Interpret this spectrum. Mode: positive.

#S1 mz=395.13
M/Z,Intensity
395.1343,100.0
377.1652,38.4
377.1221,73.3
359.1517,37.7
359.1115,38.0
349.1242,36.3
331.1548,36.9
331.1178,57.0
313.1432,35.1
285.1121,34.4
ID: Unknown. Retention 4.2 min.

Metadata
Source given for the study: environmental samples
Instrument: Q Exactive
Preparation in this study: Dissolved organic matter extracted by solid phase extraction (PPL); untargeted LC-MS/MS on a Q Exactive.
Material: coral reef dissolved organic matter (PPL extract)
Setting: coral reef incubation experiment
Extract: solid phase extraction PPL
Title: Coral reef DOM - REACTOME Hawaii 2017
